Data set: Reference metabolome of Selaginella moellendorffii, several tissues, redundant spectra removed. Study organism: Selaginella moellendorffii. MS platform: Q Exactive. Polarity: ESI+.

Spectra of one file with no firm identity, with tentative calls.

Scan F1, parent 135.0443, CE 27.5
74.9382 | 1; 79.0550 | 15 C6H7+ (C2O2 lost); 89.0393 | 34 C7H5+ (CH2O2 lost);
95.0497 | 4; 98.9759 | 15; 107.0497 | 22 C7H7O+ (CO lost);
107.0860 | 4; 116.9861 | 6; 117.0338 | 24 C8H5O+ (H2O lost);
135.0442 | 100 C8H7O2+ (precursor)
Annotation: Likely formula C8H6O2 ([M+H]+, ion C8H7O2+). Confidence 0.81.

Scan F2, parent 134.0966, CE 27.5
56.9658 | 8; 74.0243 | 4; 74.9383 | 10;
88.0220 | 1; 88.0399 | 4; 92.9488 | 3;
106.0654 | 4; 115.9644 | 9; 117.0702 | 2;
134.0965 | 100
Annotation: Ion formula probably C9H12N+.

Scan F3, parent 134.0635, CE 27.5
59.9911 | 3; 72.0452 | 67 C3H6NO+ (C2H6S lost); 74.0972 | 16 C4H12N+ (COS lost);
88.0222 | 11 C3H6NS+ (C2H6O lost); 90.0015 | 2; 91.0013 | 3;
100.0763 | 100 C5H10NO+ (H2S lost); 106.0327 | 2; 116.0532 | 9 C5H10NS+ (H2O lost);
134.0636 | 70 C5H12NOS+ (precursor)
Annotation: [M+H]+ of C5H11NOS, probably diethylcarbamothioic S-acid, CCN(CC)C(=O)S. Likely class: Carboxylic acids and derivatives. Confidence 0.81.
Candidates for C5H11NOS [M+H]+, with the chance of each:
  diethylcarbamothioic S-acid, CCN(CC)C(=O)S 81%
  none of these 19%

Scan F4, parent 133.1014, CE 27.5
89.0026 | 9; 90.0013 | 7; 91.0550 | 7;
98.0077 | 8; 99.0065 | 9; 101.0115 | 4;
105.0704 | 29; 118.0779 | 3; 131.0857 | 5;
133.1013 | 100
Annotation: The ion is C10H13+.

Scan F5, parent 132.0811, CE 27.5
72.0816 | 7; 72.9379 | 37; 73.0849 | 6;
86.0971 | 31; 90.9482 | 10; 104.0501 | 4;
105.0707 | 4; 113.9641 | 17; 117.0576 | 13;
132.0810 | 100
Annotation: Ion formula probably C9H10N+.

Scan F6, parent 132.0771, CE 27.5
60.0566 | 16; 72.0453 | 12 C3H6NO+ (CH4N2O lost); 72.0565 | 54;
72.9380 | 12; 86.0972 | 54; 90.0556 | 51 C3H8NO2+ (CH2N2 lost);
100.0249 | 13; 114.0666 | 28 C4H8N3O+ (H2O lost); 115.0506 | 19 C4H7N2O2+ (NH3 lost);
132.0770 | 100 C4H10N3O2+ (precursor)
Annotation: [M+H]+ of C4H9N3O2, probably 3-Guanidinopropionic acid, NC(N)=NCCC(=O)O. Likely class: Organonitrogen compounds. Confidence 0.70.
Candidates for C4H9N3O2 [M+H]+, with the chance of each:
  3-Guanidinopropionic acid, NC(N)=NCCC(=O)O 70%
  3-(hydrazinylmethylideneamino)propanoic acid, NN=CNCCC(=O)O 5%
  none of these 25%

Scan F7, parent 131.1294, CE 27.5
60.0566 | 37; 72.0816 | 100 C4H10N+ (CH5N3 lost); 87.0048 | 4;
88.0049 | 26; 97.0101 | 22; 97.0766 | 6;
103.0548 | 7; 114.1030 | 34 C5H12N3+ (NH3 lost); 115.9644 | 6;
131.1292 | 18 C5H15N4+ (precursor)
Annotation: Tentatively Agmatine, N=C(N)NCCCCN (C5H14N4, [M+H]+). Likely class: Organonitrogen compounds. Confidence 0.51.
Candidates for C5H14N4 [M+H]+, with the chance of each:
  Agmatine, N=C(N)NCCCCN 51%
  none of these 49%

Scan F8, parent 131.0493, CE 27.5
87.0047 | 8; 88.0049 | 7; 95.0498 | 2;
97.0102 | 5; 103.0547 | 100 C8H7+ (CO lost); 113.9639 | 2;
131.0493 | 38 C9H7O+ (precursor)
Annotation: [M+H-H2O]+ of C9H8O2, probably Cinnamic acid, O=C(O)C=Cc1ccccc1. Confidence 0.75.
Candidates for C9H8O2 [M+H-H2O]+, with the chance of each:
  Cinnamic acid, O=C(O)C=Cc1ccccc1 75%
  none of these 25%

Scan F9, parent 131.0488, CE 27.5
72.0816 | 2; 95.0498 | 4; 103.0548 | 100 C8H7+ (CO lost);
131.0493 | 42 C9H7O+ (precursor)
Annotation: Ion formula probably C9H7O+. Confidence 0.64.

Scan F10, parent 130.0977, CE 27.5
70.0659 | 100 C4H8N+ (CH4N2O lost); 71.0499 | 4; 84.0452 | 2;
112.0873 | 20 C5H10N3+ (H2O lost); 130.0976 | 9 C5H12N3O+ (precursor)
Annotation: Likely formula C5H11N3O ([M+H]+, ion C5H12N3O+). Confidence 0.88.
Candidates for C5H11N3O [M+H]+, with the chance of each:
  4-guanidinobutanal, N=C(N)NCCCC=O 30%
  2-hydroxypyrrolidine-1-carboximidamide, N=C(N)N1CCCC1O 15%
  none of these 55%

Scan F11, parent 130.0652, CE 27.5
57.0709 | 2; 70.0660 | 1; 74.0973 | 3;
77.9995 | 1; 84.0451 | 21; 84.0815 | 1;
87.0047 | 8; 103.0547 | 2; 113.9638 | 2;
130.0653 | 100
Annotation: Ion formula probably C9H8N+. The call may need more than this one scan.

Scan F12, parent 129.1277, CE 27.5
55.0552 | 19 C4H7+ (C4H10O lost); 69.0343 | 4; 69.0708 | 100 C5H9+ (C3H8O lost);
83.0610 | 3; 86.0070 | 4; 97.0290 | 9
Annotation: Likely formula C8H16O ([M+H]+, ion C8H17O+). Confidence 0.87.

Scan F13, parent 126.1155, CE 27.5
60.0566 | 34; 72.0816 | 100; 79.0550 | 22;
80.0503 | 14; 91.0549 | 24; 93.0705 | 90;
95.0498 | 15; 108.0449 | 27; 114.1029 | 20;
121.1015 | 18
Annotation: No annotation.

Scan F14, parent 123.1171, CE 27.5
56.9657 | 23; 67.0551 | 30 C5H7+ (C4H8 lost); 70.0134 | 5;
79.0186 | 33; 79.0550 | 7 C6H7+ (C3H8 lost); 81.0706 | 100 C6H9+ (C3H6 lost);
88.0238 | 25; 95.0862 | 6 C7H11+ (C2H4 lost); 100.0249 | 8;
123.1170 | 27 C9H15+ (precursor)
Annotation: Ion formula probably C9H15+. Confidence 0.63.

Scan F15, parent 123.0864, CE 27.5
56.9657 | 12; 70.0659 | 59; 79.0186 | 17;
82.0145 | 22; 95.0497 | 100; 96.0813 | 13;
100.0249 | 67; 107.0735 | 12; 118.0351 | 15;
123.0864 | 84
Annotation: No confident match or formula.

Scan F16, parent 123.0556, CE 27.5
80.0503 | 11 C5H6N+ (HNCO lost); 82.0147 | 1; 96.0450 | 3 C5H6NO+ (HCN lost);
100.0248 | 2; 106.0290 | 1 C6H4NO+ (NH3 lost); 123.0555 | 100 C6H7N2O+ (precursor)
Annotation: [M+H]+ of C6H6N2O, probably Nicotinamide, NC(=O)c1cccnc1. Likely class: Pyridines and derivatives. Confidence 0.87.
Candidates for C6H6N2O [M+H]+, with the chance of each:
  Nicotinamide, NC(=O)c1cccnc1 87%
  Isonicotinamide, NC(=O)c1ccncc1 8%
  none of these 5%

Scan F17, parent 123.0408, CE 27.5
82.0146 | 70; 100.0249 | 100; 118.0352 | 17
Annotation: Probably not a sample metabolite as such: magnesium adduct ion, MgC4H7N2O+. Confidence 0.86.

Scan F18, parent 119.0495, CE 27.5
55.0552 | 3; 65.0395 | 8 C5H5+ (C3H2O lost); 91.0548 | 100 C7H7+ (CO lost);
119.0494 | 87 C8H7O+ (precursor)
Annotation: Ion formula probably C8H7O+. Confidence 0.84.
Candidates, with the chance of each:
  Benzofuran, c1ccc2occc2c1 as [M+H]+ 27%
  Phenylacetic acid, O=C(O)Cc1ccccc1 as [M+H-H2O]+ 5%
  Isobenzofuran, c1ccc2cocc2c1 as [M+H]+ 3%
  none of these 65%

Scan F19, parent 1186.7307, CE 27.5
83.0862 | 8 C6H11+; 85.0293 | 8 C4H5O2+; 85.1018 | 19 C6H13+;
91.0397 | 7 C3H7O3+; 95.0863 | 24 C7H11+; 109.1017 | 17 C8H13+;
313.2741 | 69 C19H37O3+; 331.2844 | 100 C19H39O4+; 353.2680 | 7 C21H37O4+;
475.3252 | 12 C35H41N+•
Annotation: Likely formula C58H109NO24 ([M+H-H2O]+, ion C58H108NO23+). Confidence 0.79.
Candidates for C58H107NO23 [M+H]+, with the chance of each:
  GalGb3Cer d18:1/16:0, CCCCCCCCCCCCCC=CC(O)C(COC1OC(CO)C(OC2OC(CO)C(OC3OC(CO)C(O)C(OC4OC(CO)C(O)C(O)C4O)C3O)C(O)C2O)C(O)C1O)NC(=O)CCCCCCCCCCCCCCC 12%
  GalGb3Cer d18:0/16:1, CCCCCCC=CCCCCCCCC(=O)NC(COC1OC(CO)C(OC2OC(CO)C(OC3OC(CO)C(O)C(OC4OC(CO)C(O)C(O)C4O)C3O)C(O)C2O)C(O)C1O)C(O)CCCCCCCCCCCCCCC 9%
  none of these 79%

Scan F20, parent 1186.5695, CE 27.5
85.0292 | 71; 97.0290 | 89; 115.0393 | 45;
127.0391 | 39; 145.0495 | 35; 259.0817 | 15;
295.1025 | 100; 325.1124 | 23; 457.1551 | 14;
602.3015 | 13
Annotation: Low-mass fragments fit 127.0391 C6H7O3+, 115.0393 C5H7O3+, 97.0290 C5H5O2+, 85.0292 C4H5O2+.

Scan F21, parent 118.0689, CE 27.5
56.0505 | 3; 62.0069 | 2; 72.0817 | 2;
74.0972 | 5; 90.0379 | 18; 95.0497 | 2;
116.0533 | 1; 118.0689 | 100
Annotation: Neutral losses: C2H4 to 90.0379, C4H8 to 62.0069. Tentative formulas, best first: C5H12NS+ (38% of fragment height).

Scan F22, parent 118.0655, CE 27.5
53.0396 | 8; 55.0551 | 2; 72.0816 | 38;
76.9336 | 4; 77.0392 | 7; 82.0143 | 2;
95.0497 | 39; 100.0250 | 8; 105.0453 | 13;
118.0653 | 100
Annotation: Ion formula probably C8H8N+. The call may need more than this one scan.

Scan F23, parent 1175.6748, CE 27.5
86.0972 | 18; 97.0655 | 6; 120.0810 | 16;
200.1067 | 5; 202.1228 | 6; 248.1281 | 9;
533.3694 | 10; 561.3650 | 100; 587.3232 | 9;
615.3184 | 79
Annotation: Low-mass fragments fit 120.0810 C8H10N+, 97.0655 C6H9O+. Often a marker: 120.0810 (phenylalanine immonium); isomers are possible.

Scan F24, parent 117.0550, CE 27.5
57.0345 | 100 C3H5O+ (C2H4O2 lost); 61.0293 | 18 C2H5O2+ (C3H4O lost); 76.0401 | 29;
89.0392 | 25; 115.0543 | 3; 117.0550 | 30 C5H9O3+ (precursor)
Annotation: Ion formula probably C5H9O3+. The call may need more than this one scan. Confidence 0.78.

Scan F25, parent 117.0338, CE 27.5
63.0239 | 9 C5H3+ (C3H2O lost); 89.0392 | 100 C7H5+ (CO lost); 98.9760 | 2;
117.0338 | 9 C8H5O+ (precursor)
Annotation: Ion formula probably C8H5O+. Confidence 0.54.

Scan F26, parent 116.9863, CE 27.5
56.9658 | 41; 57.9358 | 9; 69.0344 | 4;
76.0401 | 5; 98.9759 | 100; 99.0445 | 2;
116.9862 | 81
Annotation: Likely inorganic or metal-containing ion. Confidence 0.80.

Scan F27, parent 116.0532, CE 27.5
59.9912 | 93 CH2NS+ (C4H8 lost); 88.0222 | 100 C3H6NS+ (C2H4 lost); 116.0532 | 8 C5H10NS+ (precursor)
Annotation: Likely formula C5H9NS ([M+H]+, ion C5H10NS+). Confidence 0.85.
Candidates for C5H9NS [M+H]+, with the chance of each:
  Butyl isothiocyanate, CCCCN=C=S 23%
  2-isothiocyanatobutane, CCC(C)N=C=S 7%
  Isobutyl isothiocyanate, CC(C)CN=C=S 4%
  none of these 66%

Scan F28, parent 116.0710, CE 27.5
56.0505 | 53 C3H6N+ (C2H4O2 lost); 56.9657 | 2; 70.0659 | 3;
71.0500 | 26 C4H7O+ (CH3NO lost); 84.0451 | 100 C4H6NO+ (CH4O lost); 99.0446 | 13 C5H7O2+ (NH3 lost);
116.0709 | 10 C5H10NO2+ (precursor)
Annotation: Likely formula C5H9NO2 ([M+H]+, ion C5H10NO2+). Confidence 0.88.

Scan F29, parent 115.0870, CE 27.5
55.0552 | 24 C4H7+ (CH4N2O lost); 70.0660 | 3; 72.0816 | 29 C4H10N+ (HNCO lost);
98.0606 | 100 C5H8NO+ (NH3 lost); 115.0869 | 93 C5H11N2O+ (precursor)
Annotation: Likely formula C5H10N2O ([M+H]+, ion C5H11N2O+). Confidence 0.85.
Candidates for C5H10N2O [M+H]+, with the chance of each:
  pyrrolidine-1-carboxamide, NC(=O)N1CCCC1 35%
  1,3-diazepan-2-one, O=C1NCCCCN1 15%
  none of these 50%

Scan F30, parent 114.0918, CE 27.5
55.0551 | 1 C4H7+ (C2H5NO lost); 69.0707 | 4 C5H9+ (CH3NO lost); 71.0299 | 2;
72.0815 | 1 C4H10N+ (C2H2O lost); 72.9379 | 2; 79.0550 | 7 C6H7+ (H2O + NH3 lost);
96.0814 | 4 C6H10N+ (H2O lost); 97.0654 | 2 C6H9O+ (NH3 lost); 97.0762 | 1;
114.0917 | 100 C6H12NO+ (precursor)
Annotation: Tentatively Caprolactam, OC1=NCCCCC1 (C6H11NO, [M+H]+). Confidence 0.66.
Candidates, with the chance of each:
  Caprolactam, OC1=NCCCCC1 as [M+H]+ 66%
  Aminocaproic acid, NCCCCCC(=O)O as [M+H-H2O]+ 4%
  none of these 30%
